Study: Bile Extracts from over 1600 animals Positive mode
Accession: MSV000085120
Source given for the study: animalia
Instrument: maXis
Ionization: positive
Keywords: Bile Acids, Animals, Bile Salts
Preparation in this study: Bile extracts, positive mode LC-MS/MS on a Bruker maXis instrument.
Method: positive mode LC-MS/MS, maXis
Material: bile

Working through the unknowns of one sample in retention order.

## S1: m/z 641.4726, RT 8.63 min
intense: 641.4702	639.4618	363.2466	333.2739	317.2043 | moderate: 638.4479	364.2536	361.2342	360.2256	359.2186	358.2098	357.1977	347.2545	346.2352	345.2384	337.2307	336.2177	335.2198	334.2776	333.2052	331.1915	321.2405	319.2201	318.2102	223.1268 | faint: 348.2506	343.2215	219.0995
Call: Best ion formula, uncertain: C40H65O6+. A better scan would help confirm this. Some main peaks are unassigned, so the spectrum may be mixed.

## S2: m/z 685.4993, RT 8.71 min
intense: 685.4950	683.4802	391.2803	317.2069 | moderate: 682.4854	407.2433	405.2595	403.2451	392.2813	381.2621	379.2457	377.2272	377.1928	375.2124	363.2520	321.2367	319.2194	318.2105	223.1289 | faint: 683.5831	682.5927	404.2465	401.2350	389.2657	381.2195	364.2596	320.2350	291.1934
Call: Ranked ion formulas (unconfirmed): C37H69N2O9+, score 0.09. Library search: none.

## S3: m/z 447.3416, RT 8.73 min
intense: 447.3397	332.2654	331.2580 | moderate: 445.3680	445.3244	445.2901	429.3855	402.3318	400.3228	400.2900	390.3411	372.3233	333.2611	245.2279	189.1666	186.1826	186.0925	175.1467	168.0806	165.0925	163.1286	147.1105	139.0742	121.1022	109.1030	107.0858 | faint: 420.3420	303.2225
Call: Small ions: 121.1022 C9H13+, 107.0858 C8H11+. Ranked ion formulas (unconfirmed): C23H47N2O6+, score 0.19. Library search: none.

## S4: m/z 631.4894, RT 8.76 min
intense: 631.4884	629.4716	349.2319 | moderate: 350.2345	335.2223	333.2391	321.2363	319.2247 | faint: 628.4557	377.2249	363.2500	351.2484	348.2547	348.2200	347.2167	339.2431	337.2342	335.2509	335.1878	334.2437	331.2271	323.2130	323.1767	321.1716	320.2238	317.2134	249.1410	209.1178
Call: Best ion formula, uncertain: C37H68NaO6+. A better scan would help confirm this. Confidence 0.73.

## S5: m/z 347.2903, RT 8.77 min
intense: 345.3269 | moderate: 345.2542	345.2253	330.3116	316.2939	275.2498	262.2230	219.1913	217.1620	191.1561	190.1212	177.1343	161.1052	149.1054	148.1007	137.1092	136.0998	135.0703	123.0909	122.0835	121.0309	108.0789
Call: Composition C21H40NaO2+; not identified further. This ion alone may not settle the call. Some main peaks are unassigned, so the spectrum may be mixed.

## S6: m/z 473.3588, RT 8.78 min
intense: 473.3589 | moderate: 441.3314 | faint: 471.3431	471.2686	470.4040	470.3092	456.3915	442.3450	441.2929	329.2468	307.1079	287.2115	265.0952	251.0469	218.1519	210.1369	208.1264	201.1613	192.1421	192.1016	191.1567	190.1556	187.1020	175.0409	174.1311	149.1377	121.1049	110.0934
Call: Mass differences fit CH4O to 441.3314. No confident formula. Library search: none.

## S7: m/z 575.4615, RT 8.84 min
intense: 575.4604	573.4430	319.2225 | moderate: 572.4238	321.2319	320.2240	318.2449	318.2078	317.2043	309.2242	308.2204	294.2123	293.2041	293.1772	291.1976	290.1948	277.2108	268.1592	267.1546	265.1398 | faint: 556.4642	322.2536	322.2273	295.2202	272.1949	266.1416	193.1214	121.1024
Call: Small ions: 121.1024 C9H13+. No confident formula. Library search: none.

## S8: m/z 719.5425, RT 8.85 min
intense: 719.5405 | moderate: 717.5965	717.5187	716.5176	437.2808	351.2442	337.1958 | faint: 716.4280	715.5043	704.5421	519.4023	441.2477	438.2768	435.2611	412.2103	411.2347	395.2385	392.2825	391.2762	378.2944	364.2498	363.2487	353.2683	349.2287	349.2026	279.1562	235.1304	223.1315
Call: Best ion formula, uncertain: C39H77NO8P+. The selected precursor is its M+1 isotope peak.

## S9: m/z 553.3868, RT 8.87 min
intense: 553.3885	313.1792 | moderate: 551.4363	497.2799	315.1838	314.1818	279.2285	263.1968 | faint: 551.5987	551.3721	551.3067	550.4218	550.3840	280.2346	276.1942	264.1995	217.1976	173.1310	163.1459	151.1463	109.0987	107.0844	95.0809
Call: Best ion formula, uncertain: C30H58NaO5S+. Confidence 0.71.
Ranked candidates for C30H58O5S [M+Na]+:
37% Didodecyl 3,3'-sulphinylbispropionate, CCCCCCCCCCCCOC(=O)CC[S+]([O-])CCC(=O)OCCCCCCCCCCCC
63% not listed

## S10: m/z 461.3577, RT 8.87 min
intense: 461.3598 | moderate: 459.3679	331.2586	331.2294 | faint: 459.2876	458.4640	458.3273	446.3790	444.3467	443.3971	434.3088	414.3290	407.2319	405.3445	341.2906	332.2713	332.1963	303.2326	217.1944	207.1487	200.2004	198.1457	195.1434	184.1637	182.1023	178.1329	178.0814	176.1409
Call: No confident formula. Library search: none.

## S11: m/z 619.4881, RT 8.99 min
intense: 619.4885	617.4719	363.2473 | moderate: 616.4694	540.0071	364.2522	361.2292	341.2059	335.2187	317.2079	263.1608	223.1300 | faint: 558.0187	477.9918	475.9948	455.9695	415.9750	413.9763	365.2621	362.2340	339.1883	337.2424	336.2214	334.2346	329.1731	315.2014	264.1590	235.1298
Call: Best ion formula, uncertain: C38H67O6+. A better scan would help confirm this.

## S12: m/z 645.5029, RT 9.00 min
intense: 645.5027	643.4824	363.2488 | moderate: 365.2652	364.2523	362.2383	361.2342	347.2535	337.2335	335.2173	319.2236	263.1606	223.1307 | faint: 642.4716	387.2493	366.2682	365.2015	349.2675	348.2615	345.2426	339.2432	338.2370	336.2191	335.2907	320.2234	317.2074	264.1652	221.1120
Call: Best ion formula, uncertain: C38H70NaO6+. A better scan would help confirm this. Confidence 0.75.

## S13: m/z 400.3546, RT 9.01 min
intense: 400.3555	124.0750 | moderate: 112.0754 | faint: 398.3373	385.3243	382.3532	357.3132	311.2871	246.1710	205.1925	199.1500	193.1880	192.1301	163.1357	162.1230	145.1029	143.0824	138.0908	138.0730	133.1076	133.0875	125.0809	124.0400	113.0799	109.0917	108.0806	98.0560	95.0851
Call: [M+H]+ of C27H45NO; best candidate, uncertain: Olesoxime, CC(C)CCCC(C)C1CCC2C3CCC4=CC(=NO)CCC4(C)C3CCC12C. Likely class: Steroids and steroid derivatives. Confidence 0.58.
Ranked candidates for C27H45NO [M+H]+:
58% Olesoxime, CC(C)CCCC(C)C1CCC2C3CCC4=CC(=NO)CCC4(C)C3CCC12C
8% CC(C)CCCC(C)C1CCC2C3CCC4CC(=NO)C=CC4(C)C3CCC12C
5% CC(C)CCCC(C)C1CCC2CC1CCC1C2CCC2=CC(=NO)CCC21C
29% not listed

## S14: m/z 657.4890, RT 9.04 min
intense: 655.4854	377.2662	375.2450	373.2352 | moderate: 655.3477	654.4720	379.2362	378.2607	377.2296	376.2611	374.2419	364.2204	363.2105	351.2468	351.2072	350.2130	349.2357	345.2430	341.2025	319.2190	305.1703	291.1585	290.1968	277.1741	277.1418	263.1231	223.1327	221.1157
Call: Best ion formula, uncertain: C39H70KO5+. This ion alone may not settle the call.

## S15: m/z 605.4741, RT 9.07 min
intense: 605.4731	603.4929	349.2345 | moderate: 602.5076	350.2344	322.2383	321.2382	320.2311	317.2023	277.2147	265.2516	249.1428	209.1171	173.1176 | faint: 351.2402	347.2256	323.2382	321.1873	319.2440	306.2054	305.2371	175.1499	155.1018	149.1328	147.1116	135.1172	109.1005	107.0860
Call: Best ion formula, uncertain: C37H65O6+. A better scan would help confirm this.

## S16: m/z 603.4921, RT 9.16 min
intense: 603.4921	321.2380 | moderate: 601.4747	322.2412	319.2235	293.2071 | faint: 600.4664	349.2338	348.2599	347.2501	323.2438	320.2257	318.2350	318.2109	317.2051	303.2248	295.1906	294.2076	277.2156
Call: Ion C36H68NaO5+, likely [M+Na]+ of C36H68O5; structure open. Confidence 0.80.
Ranked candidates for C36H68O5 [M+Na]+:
24% 12-[(Z,12R)-12-hydroxyoctadec-9-enoyl]oxyoctadecanoic acid, CCCCCCC(O)CC=CCCCCCCCC(=O)OC(CCCCCC)CCCCCCCCCCC(=O)O
7% [(Z,12R)-12-hydroxyoctadec-9-enoyl] 12-hydroxyoctadecanoate, CCCCCCC(O)CC=CCCCCCCCC(=O)OC(=O)CCCCCCCCCCC(O)CCCCCC
69% not listed

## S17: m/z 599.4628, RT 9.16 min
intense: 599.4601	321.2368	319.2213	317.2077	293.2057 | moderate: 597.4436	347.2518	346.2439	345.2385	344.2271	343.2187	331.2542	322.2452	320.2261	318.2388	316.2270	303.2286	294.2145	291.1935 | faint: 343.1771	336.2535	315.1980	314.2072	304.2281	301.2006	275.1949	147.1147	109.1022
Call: Best ion formula, uncertain: C38H63O5+. A better scan would help confirm this. Some main peaks are unassigned, so the spectrum may be mixed.

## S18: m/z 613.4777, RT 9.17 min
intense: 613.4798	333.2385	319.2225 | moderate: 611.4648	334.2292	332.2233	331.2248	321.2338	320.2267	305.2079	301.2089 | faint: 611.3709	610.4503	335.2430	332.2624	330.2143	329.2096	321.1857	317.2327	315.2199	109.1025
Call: Best ion formula, uncertain: C37H66NaO5+. Confidence 0.73.

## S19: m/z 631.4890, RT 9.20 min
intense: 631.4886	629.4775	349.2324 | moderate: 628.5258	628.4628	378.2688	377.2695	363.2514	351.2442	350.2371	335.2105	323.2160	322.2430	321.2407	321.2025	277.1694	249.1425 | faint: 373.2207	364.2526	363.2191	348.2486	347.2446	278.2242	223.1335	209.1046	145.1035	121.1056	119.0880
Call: Composition C37H68NaO6+; not identified further. A better scan would help confirm this.
